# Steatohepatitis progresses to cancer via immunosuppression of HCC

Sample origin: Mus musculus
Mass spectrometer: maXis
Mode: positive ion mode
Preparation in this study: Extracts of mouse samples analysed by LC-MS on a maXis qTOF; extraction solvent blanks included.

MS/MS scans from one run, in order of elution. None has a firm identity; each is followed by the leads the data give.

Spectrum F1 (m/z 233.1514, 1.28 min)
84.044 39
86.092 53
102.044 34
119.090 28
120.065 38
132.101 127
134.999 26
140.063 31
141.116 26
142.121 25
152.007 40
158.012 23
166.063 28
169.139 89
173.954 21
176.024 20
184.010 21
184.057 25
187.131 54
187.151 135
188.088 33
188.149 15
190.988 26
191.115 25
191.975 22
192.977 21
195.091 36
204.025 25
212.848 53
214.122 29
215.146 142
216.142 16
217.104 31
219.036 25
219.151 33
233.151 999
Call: Best ion formula, uncertain: C10H21N2O4+.

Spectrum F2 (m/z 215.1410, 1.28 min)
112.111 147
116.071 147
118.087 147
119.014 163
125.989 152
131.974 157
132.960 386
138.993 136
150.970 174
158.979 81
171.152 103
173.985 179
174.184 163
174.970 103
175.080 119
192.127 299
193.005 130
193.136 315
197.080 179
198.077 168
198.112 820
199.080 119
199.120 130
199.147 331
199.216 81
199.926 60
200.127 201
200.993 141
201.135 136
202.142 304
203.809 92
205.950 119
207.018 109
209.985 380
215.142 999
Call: The ion is C10H19N2O3+. This scan alone may not settle the call. Much of the strong signal is not assigned to this ion.

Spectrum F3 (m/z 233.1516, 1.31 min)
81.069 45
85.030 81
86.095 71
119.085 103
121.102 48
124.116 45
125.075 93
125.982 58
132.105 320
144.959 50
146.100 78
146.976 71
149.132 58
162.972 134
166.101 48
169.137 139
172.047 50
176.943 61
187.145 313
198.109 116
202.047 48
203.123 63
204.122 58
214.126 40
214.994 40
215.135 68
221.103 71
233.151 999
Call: Ion C10H21N2O4+, likely [M+H]+ of C10H20N2O4; structure open.

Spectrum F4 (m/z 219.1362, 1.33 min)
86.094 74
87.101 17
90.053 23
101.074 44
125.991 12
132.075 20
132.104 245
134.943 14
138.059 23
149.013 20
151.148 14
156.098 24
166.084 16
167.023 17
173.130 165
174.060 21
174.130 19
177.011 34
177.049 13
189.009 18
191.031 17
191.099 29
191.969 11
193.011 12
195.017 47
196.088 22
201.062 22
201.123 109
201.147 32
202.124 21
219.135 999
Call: Ion C9H19N2O4+, likely [M+H]+ of C9H18N2O4; structure open.

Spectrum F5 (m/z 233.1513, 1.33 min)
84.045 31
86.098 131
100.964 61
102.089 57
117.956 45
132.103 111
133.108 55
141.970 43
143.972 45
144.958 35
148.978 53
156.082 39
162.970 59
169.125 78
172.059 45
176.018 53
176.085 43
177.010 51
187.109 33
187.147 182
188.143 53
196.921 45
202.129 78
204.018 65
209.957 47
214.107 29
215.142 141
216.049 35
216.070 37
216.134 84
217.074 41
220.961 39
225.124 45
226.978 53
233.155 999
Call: Losses from the precursor: C2H6O to 187.109. Small ions: 169.125 C10H17O2+, 86.098 C5H12N+, 84.045 C4H6NO+. Possible markers: 86.098 (leucine or isoleucine immonium), 84.045 (glutamate or glutamine fragment). No formula scored well. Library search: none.

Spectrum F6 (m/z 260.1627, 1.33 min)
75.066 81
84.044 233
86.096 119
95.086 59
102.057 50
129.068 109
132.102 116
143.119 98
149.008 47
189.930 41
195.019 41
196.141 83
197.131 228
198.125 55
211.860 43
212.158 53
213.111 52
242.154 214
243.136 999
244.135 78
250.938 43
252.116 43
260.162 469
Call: Best ion formula, uncertain: C11H22N3O4+.
Chance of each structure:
Pyroglutamylleucine, CC(C)CC(NC(=O)C1CCC(=O)N1)C(=O)O as [M+NH4]+ (0.21)
CC(C)CC(N)C(=O)OC(=O)C(N)CCC(N)=O as [M+H]+ (0.06)
other (0.73)
Peaks:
84.044 C4H6NO+
86.096 C5H12N+
95.086 C7H11+
102.057 C4H8NO2+
129.068 C5H9N2O2+
132.102 C6H14NO2+
143.119 C7H15N2O+
198.125 C9H16N3O2+ loss of C2H6O2
243.136 C11H19N2O4+ loss of NH3
260.162 precursor

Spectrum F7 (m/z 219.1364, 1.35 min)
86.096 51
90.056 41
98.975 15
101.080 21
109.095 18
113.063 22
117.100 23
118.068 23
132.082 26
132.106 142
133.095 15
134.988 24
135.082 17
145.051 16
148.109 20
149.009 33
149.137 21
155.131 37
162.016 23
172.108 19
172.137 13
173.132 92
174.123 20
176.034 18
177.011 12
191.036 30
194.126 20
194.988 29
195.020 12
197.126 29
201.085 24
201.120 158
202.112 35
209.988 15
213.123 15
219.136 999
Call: The ion is C9H19N2O4+. This scan alone may not settle the call.

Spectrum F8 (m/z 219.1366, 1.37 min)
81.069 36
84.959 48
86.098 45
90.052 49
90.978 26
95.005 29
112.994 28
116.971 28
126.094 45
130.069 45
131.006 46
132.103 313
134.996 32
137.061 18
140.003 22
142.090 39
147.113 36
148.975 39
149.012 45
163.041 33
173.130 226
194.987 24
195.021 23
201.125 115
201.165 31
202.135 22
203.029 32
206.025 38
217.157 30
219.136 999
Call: Ion C9H19N2O4+, likely [M+H]+ of C9H18N2O4; structure open. Likely class: Carboxylic acids and derivatives.
Chance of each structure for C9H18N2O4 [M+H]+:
Serylleucine, CC(C)CC(NC(=O)C(N)CO)C(=O)O (0.20)
CC(C)CC(NC(=O)C(O)CN)C(=O)O (0.12)
other (0.68)
Peaks:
81.069 C6H9+
86.098 C5H12N+
132.103 C6H14NO2+ loss of C3H5NO2
137.061 C8H9O2+ loss of CH10N2O2
147.113 C6H15N2O2+ loss of C3H4O2
173.130 C8H17N2O2+ loss of CH2O2
201.125 C9H17N2O3+ loss of H2O
219.136 precursor
